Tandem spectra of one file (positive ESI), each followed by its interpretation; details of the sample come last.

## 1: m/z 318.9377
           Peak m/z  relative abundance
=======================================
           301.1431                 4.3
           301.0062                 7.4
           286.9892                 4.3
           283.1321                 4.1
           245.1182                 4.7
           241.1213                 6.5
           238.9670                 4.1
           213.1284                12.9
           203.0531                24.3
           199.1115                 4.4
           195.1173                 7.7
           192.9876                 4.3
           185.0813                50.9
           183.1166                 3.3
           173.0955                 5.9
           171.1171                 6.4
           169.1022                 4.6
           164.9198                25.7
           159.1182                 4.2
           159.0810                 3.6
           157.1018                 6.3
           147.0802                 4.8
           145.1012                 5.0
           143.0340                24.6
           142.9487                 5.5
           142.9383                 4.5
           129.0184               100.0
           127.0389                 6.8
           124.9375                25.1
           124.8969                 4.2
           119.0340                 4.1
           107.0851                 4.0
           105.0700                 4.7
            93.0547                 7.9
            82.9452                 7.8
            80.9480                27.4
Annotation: Likely inorganic or metal-containing ion. A better scan would help confirm this. (p = 0.78). Retention 36 s.

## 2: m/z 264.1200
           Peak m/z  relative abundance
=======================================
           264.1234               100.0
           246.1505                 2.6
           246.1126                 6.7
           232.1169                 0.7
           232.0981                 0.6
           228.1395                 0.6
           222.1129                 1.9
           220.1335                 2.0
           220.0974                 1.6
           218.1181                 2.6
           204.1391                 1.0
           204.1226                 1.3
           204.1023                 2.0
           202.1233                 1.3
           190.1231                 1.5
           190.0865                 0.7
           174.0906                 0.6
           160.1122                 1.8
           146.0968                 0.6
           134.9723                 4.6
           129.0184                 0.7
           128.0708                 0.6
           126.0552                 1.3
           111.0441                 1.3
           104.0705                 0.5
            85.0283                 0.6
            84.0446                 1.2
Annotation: Fragments with one fitting formula: 129.0184 C5H5O4+, 128.0708 C6H10NO2+, 126.0552 C6H8NO2+, 111.0441 C6H7O2+, 104.0705 C4H10NO2+, 85.0283 C4H5O2+, 84.0446 C4H6NO+. Retention 41 s.

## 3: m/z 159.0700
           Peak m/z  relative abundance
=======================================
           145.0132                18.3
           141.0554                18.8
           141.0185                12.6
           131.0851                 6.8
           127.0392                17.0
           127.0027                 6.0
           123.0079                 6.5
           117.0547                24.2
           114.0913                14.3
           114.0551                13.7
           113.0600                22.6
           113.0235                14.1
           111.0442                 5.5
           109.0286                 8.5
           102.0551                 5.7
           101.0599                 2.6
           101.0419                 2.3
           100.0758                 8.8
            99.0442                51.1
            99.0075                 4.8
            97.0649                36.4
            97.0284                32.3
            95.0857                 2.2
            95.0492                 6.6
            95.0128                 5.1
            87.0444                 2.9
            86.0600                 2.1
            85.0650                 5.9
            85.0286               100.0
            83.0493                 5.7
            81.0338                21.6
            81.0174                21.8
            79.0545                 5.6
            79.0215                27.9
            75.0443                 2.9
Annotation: Likely inorganic or metal-containing ion. A better scan would help confirm this. (p = 0.78). Retention 38 s.

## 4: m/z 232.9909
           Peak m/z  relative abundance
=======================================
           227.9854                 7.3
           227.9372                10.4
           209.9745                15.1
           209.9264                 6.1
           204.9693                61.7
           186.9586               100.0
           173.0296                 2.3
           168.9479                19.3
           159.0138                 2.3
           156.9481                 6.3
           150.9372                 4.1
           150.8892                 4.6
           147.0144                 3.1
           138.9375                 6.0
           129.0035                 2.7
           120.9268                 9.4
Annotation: Likely inorganic or metal-containing ion. (p = 0.80). Retention 44 s.

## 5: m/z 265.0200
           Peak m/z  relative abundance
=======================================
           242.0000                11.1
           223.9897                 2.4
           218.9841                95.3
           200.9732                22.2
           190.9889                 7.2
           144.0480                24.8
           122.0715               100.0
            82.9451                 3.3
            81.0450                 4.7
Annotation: Likely inorganic or metal-containing ion. A better scan would help confirm this. (p = 0.78). Retention 34 s.

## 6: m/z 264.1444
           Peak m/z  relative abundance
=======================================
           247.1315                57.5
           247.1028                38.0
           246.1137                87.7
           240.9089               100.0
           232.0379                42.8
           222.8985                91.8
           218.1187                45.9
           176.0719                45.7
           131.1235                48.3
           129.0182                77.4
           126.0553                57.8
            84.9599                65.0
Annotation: Best ion formula, uncertain: C11H22NO6+. A better scan would help confirm this. Retention 46 s.

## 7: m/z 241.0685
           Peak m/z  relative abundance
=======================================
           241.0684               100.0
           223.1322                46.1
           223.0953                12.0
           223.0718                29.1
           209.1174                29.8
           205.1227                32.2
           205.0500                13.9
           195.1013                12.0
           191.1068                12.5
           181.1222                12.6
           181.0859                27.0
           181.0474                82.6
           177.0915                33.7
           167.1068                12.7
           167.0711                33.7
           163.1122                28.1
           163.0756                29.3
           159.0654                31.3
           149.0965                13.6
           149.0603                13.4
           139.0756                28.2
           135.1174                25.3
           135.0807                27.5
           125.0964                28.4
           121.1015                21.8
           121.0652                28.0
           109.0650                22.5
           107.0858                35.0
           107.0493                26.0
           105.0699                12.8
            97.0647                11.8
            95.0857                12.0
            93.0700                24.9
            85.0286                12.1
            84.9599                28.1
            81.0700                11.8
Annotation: [M+Na]+ of C9H14O6; best candidate, uncertain: triacetin, CC(=O)OCC(COC(C)=O)OC(C)=O. Retention 47 s.

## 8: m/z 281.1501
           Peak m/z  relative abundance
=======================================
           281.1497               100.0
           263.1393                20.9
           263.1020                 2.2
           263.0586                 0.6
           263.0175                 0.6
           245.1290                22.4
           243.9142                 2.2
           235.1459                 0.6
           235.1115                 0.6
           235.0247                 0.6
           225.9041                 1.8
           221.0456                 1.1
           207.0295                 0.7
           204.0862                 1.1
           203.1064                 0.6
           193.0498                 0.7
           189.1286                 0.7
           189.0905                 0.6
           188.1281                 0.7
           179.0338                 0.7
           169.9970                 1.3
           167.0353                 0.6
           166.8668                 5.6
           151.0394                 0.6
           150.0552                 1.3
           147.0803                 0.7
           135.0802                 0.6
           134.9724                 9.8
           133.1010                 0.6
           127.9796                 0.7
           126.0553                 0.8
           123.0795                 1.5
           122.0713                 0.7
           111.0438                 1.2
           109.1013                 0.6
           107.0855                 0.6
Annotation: Likely formula C14H20N2O4 ([M+H]+, ion C14H21N2O4+). (p = 0.82). Retention 42 s.
Assigned peaks: 111.0438: C6H7O2+ | 150.0552: C8H8NO2+ | 245.1290: C14H17N2O2+ | 263.1393: C14H19N2O3+ | 281.1497: C14H21N2O4+ (precursor)

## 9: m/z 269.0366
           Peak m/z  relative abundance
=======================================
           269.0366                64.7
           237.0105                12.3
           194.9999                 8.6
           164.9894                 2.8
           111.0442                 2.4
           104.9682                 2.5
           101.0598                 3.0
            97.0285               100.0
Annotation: Precursor loses CH4O to 237.0105. Ranked ion formulas (unconfirmed): C16H10ClO2+ (81% of fragment height); C15H10O3P+ (86% of fragment height). Retention 51 s.

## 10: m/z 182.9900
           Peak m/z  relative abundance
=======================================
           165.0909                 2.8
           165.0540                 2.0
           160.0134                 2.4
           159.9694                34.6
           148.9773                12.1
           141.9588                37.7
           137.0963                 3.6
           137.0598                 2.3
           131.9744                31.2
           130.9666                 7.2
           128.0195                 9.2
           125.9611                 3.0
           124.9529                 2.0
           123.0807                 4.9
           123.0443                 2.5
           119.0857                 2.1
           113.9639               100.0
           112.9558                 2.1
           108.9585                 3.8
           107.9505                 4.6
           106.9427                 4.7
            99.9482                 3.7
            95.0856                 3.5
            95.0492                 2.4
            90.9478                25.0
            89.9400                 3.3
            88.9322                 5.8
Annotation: Likely inorganic or metal-containing ion. (p = 0.80). Retention 45 s.

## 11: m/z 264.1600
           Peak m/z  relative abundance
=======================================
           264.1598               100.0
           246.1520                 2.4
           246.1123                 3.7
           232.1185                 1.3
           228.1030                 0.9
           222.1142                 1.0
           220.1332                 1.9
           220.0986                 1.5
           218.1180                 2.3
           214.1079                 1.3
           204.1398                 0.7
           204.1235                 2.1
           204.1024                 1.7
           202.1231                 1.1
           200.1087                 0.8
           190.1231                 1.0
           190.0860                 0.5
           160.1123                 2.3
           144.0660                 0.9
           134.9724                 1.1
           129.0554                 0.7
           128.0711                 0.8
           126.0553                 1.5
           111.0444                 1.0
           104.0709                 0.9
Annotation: Best ion formula, uncertain: C15H22NO3+. Retention 40 s.

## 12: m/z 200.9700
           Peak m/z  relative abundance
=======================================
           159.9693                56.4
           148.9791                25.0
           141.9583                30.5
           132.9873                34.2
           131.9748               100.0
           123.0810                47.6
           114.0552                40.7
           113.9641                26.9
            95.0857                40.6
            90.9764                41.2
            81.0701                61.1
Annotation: Likely inorganic or metal-containing ion. (p = 0.80). Retention 35 s.

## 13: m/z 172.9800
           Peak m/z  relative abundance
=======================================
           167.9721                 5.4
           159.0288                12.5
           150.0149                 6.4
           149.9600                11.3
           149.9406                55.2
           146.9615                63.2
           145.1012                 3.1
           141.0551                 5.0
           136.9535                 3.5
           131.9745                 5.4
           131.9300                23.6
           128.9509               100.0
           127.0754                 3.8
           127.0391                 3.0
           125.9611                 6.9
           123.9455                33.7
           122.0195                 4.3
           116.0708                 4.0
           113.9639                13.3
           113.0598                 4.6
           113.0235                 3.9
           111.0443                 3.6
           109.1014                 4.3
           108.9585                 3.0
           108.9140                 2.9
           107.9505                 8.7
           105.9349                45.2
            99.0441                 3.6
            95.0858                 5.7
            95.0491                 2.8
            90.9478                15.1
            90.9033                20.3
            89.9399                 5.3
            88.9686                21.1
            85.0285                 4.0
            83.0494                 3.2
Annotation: Likely inorganic or metal-containing ion. (p = 0.80). Retention 49 s.

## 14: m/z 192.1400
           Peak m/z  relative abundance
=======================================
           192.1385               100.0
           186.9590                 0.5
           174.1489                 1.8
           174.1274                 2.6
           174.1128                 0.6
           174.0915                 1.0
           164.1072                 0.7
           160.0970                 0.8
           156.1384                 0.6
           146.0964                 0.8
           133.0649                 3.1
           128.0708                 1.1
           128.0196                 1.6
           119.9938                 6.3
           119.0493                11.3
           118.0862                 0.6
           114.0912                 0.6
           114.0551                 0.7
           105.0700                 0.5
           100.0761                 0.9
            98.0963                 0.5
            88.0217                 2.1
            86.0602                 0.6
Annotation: [M+H]+ of C12H17NO; a weak lead is DEET, CCN(CC)C(=O)c1cccc(C)c1 or something close to it. Likely class: Benzene and substituted derivatives. (p = 0.59). Retention 40 s.
Assigned peaks: 86.0602: C4H8NO+ | 98.0963: C6H12N+ | 100.0761: C5H10NO+ | 105.0700: C8H9+ | 114.0912: C6H12NO+ | 119.0493: C8H7O+ | 133.0649: C9H9O+ | 146.0964: C10H12N+ | 164.1072: C10H14NO+ | 174.1274: C12H16N+ | 192.1385: C12H18NO+ (precursor)
Candidates for C12H17NO [M+H]+, with the chance of each: DEET, CCN(CC)C(=O)c1cccc(C)c1: 0.47 | N,N-diethyl-4-methylbenzamide, CCN(CC)C(=O)c1ccc(C)cc1: 0.05 | not listed: 0.48

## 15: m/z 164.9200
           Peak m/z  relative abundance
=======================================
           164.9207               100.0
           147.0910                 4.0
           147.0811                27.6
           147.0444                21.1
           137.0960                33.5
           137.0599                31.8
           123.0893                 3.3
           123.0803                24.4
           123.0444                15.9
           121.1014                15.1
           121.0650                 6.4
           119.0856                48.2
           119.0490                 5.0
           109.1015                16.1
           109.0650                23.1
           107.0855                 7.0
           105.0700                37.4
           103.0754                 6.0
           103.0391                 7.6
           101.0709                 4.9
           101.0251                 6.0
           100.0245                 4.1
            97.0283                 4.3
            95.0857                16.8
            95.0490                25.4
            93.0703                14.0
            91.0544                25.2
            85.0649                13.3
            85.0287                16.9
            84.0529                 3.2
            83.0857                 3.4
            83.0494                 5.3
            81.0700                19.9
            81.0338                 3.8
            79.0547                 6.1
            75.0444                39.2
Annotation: Unknown. Retention 37 s.

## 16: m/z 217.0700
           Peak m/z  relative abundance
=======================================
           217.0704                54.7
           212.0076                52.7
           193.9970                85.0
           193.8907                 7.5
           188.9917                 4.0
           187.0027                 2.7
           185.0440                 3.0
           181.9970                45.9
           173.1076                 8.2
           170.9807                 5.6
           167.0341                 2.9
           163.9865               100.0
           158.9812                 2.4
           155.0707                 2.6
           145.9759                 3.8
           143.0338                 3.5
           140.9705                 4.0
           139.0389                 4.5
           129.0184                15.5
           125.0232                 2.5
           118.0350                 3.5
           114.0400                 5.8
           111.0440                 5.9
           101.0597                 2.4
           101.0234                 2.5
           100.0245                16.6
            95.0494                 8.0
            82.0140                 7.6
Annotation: Fragments with one fitting formula: 129.0184 C5H5O4+, 111.0440 C6H7O2+, 95.0494 C6H7O+. Retention 43 s.

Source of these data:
Source given for the study: environmental samples
Instrument: Q Exactive
Preparation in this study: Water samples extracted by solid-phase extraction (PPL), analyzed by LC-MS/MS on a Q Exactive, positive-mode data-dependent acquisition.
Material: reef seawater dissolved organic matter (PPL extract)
Extract: solid-phase extraction (PPL)
Setting: coral reef, Moorea
Title: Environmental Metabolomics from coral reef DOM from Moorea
